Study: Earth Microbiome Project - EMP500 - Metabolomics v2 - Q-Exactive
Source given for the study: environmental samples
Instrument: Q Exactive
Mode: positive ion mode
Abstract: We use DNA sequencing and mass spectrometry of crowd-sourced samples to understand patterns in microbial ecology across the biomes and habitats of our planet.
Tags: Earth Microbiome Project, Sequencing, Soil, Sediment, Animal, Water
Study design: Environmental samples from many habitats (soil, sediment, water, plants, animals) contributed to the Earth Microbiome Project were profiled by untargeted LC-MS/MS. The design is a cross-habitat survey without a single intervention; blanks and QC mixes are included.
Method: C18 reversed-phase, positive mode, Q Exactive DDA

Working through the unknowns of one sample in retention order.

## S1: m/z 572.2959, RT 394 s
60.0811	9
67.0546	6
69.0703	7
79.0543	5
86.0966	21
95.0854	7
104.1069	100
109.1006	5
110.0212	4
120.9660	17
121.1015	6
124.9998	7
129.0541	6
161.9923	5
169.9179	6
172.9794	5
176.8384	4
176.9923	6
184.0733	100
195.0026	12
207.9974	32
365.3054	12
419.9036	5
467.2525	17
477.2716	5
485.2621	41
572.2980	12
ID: By mass alone: 129.0541 C6H9O3+, 121.1015 C9H13+, 109.1006 C8H13+, 104.1069 C5H14NO+, 95.0854 C7H11+, 86.0966 C5H12N+, 79.0543 C6H7+, 69.0703 C5H9+, 67.0546 C5H7+, 60.0811 C3H10N+. Often a marker: 104.1069 (choline); isomers are possible. Candidate ion formulas, none certain: C26H48NNaO9P+ (92% of fragment height). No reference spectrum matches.

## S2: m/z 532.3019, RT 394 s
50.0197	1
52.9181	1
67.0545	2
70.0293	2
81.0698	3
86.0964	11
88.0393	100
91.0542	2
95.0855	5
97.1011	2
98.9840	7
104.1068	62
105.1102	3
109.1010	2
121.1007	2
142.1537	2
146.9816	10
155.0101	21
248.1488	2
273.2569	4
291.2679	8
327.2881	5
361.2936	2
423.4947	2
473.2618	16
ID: Ion formula probably C26H47NO8P+. This ion alone may not settle the call.
Peak assignments: 86.0964 C5H12N+ | 88.0393 C3H6NO2+ | 95.0855 C7H11+ | 98.9840 H4O4P+ | 104.1068 C5H14NO+ | 155.0101 C3H8O5P+ | 273.2569 C20H33+ | 291.2679 C20H35O+ | 327.2881 C20H39O3+

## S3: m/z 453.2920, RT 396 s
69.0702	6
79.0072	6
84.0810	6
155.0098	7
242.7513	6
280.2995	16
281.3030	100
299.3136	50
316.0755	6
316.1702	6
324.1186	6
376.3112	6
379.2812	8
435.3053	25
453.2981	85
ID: By mass alone: 84.0810 C5H10N+, 69.0702 C5H9+. Formula: undetermined. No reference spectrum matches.

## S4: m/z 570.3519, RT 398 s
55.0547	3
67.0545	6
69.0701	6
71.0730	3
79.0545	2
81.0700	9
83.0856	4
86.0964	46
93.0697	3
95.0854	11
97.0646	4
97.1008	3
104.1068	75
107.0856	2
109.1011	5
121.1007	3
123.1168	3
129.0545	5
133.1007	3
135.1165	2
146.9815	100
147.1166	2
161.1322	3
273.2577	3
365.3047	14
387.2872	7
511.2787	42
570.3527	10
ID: Ion C28H54NNaO7P+, likely [M+Na]+ of C28H54NO7P; structure open. Likely class: Glycerophospholipids.
Peak assignments: 67.0545 C5H7+ | 69.0701 C5H9+ | 81.0700 C6H9+ | 86.0964 C5H12N+ | 95.0854 C7H11+ | 104.1068 C5H14NO+ | 109.1011 C8H13+ | 129.0545 C6H9O3+ | 146.9815 C2H5NaO4P+ | 365.3047 C23H41O3+ | 387.2872 C23H40NaO3+ | 511.2787 C25H45NaO7P+ loss of C3H9N | 570.3527 precursor

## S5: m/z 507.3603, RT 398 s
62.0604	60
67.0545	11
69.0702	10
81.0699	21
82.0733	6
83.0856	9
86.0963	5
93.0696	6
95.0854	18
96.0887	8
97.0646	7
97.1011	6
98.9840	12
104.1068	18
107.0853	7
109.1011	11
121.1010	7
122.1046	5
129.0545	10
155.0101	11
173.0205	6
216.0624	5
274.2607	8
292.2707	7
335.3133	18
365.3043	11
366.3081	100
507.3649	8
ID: By mass alone: 129.0545 C6H9O3+, 121.1010 C9H13+, 109.1011 C8H13+, 107.0853 C8H11+, 104.1068 C5H14NO+, 97.1011 C7H13+, 97.0646 C6H9O+, 95.0854 C7H11+, 93.0696 C7H9+, 83.0856 C6H11+, 81.0699 C6H9+, 69.0702 C5H9+, 67.0545 C5H7+, 62.0604 C2H8NO+. Often a marker: 104.1068 (choline); isomers are possible. Formula: undetermined. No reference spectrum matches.

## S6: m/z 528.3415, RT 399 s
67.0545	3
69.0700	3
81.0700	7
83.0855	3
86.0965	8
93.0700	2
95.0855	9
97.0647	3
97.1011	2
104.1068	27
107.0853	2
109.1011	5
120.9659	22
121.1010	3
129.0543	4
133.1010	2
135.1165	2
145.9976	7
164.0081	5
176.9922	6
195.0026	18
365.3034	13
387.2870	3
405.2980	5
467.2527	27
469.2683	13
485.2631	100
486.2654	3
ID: The ion is C26H52NNaO6P+. Much of the strong signal is not assigned to this ion.

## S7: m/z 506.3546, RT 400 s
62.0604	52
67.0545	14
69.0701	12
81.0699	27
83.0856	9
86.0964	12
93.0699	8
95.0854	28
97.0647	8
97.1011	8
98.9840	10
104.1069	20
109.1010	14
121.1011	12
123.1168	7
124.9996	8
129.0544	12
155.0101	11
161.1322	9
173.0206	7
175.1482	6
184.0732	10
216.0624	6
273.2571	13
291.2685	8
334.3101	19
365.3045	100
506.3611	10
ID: By mass alone: 161.1322 C12H17+, 129.0544 C6H9O3+, 123.1168 C9H15+, 121.1011 C9H13+, 109.1010 C8H13+, 104.1069 C5H14NO+, 97.1011 C7H13+, 97.0647 C6H9O+, 95.0854 C7H11+, 93.0699 C7H9+, 86.0964 C5H12N+, 83.0856 C6H11+, 81.0699 C6H9+, 69.0701 C5H9+, 67.0545 C5H7+, 62.0604 C2H8NO+. Often a marker: 104.1069 (choline); isomers are possible. Formula: undetermined. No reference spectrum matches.

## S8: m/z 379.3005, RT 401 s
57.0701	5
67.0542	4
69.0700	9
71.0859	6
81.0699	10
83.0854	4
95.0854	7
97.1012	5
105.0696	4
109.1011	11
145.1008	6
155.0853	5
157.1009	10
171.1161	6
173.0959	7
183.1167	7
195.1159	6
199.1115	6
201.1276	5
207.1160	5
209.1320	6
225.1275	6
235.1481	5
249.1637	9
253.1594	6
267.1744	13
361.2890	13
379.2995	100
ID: Ion formula probably C27H39O+.
Peak assignments: 57.0701 C4H9+ | 67.0542 C5H7+ | 69.0700 C5H9+ | 71.0859 C5H11+ | 81.0699 C6H9+ | 83.0854 C6H11+ | 95.0854 C7H11+ | 97.1012 C7H13+ | 105.0696 C8H9+ | 109.1011 C8H13+ | 145.1008 C11H13+ | 155.0853 C12H11+ | 157.1009 C12H13+ | 171.1161 C13H15+ | 173.0959 C12H13O+ | 183.1167 C14H15+ | 195.1159 C15H15+ | 199.1115 C14H15O+ | 201.1276 C14H17O+ | 207.1160 C16H15+ | 209.1320 C16H17+ | 225.1275 C16H17O+ | 235.1481 C18H19+ | 249.1637 C19H21+ | 267.1744 C19H23O+ | 361.2890 C27H37+ loss of H2O | 379.2995 precursor

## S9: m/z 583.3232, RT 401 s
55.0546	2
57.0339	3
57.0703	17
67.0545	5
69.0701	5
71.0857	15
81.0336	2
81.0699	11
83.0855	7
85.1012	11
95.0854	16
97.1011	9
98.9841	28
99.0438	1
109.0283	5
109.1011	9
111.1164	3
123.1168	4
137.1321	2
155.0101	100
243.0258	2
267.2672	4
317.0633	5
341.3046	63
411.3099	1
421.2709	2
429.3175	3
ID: Likely the lipid LPI 18:0 (C27H53O12P, [M+H-H2O]+).
Peak assignments: 57.0703 C4H9+ | 67.0545 C5H7+ | 69.0701 C5H9+ | 71.0857 C5H11+ | 81.0699 C6H9+ | 83.0855 C6H11+ | 85.1012 C6H13+ | 95.0854 C7H11+ | 97.1011 C7H13+ | 98.9841 H4O4P+ | 109.0283 C6H5O2+ | 109.1011 C8H13+ | 155.0101 C3H8O5P+ | 267.2672 C18H35O+ | 317.0633 C9H18O10P+ | 341.3046 C21H41O3+

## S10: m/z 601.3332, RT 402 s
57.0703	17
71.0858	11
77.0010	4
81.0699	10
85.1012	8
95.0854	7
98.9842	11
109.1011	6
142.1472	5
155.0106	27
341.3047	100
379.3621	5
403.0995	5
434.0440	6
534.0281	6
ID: Likely the lipid LPI 18:0 (C27H53O12P, [M+H]+).
Peak assignments: 57.0703 C4H9+ | 71.0858 C5H11+ | 81.0699 C6H9+ | 85.1012 C6H13+ | 95.0854 C7H11+ | 98.9842 H4O4P+ | 109.1011 C8H13+ | 155.0106 C3H8O5P+ | 341.3047 C21H41O3+ | 403.0995 C13H24O12P+

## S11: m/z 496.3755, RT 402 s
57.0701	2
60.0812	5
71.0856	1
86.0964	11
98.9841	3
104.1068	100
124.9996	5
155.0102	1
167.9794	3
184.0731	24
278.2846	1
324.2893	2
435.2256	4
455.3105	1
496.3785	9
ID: Likely the lipid LPC O-17:0 (C25H54NO6P, [M+H]+).
Peak assignments: 60.0812 C3H10N+ | 86.0964 C5H12N+ | 104.1068 C5H14NO+ | 124.9996 C2H6O4P+ | 184.0731 C5H15NO4P+ | 496.3785 precursor

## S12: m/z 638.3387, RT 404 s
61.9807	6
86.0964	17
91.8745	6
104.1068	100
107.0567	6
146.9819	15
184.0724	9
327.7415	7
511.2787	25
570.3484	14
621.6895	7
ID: By mass alone: 104.1068 C5H14NO+, 86.0964 C5H12N+. Often a marker: 104.1068 (choline); isomers are possible. Formula: undetermined. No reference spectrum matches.

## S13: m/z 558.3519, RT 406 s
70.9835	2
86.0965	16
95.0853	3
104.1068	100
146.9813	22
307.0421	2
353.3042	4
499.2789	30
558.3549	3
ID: Tentatively the lipid LPC 19:1 (C27H54NO7P, [M+Na]+).
Peak assignments: 86.0965 C5H12N+ | 104.1068 C5H14NO+ | 146.9813 C2H5NaO4P+ | 353.3042 C22H41O3+ | 499.2789 C24H45NaO7P+ loss of C3H9N | 558.3549 precursor

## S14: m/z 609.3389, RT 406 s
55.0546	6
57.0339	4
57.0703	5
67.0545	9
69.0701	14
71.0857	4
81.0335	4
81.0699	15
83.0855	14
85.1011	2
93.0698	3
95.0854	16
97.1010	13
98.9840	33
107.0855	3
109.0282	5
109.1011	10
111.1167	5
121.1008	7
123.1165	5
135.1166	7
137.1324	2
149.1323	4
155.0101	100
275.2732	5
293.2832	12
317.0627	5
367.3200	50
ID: Likely the lipid LPI 20:1 (C29H55O12P, [M+H-H2O]+).
Peak assignments: 55.0546 C4H7+ | 57.0703 C4H9+ | 67.0545 C5H7+ | 69.0701 C5H9+ | 81.0699 C6H9+ | 83.0855 C6H11+ | 95.0854 C7H11+ | 97.1010 C7H13+ | 98.9840 H4O4P+ | 109.0282 C6H5O2+ | 109.1011 C8H13+ | 111.1167 C8H15+ | 121.1008 C9H13+ | 123.1165 C9H15+ | 135.1166 C10H15+ | 155.0101 C3H8O5P+ | 275.2732 C20H35+ | 293.2832 C20H37O+ | 317.0627 C9H18O10P+ | 367.3200 C23H43O3+

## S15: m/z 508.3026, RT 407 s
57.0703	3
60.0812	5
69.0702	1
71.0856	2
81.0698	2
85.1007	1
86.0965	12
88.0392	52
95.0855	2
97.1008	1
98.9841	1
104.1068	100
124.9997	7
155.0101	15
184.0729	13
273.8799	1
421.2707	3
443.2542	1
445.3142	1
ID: Ion formula probably C24H47NO8P+. This scan alone may not settle the call.
Peak assignments: 60.0812 C3H10N+ | 86.0965 C5H12N+ | 88.0392 C3H6NO2+ | 104.1068 C5H14NO+ | 124.9997 C2H6O4P+ | 155.0101 C3H8O5P+ | 184.0729 C5H15NO4P+
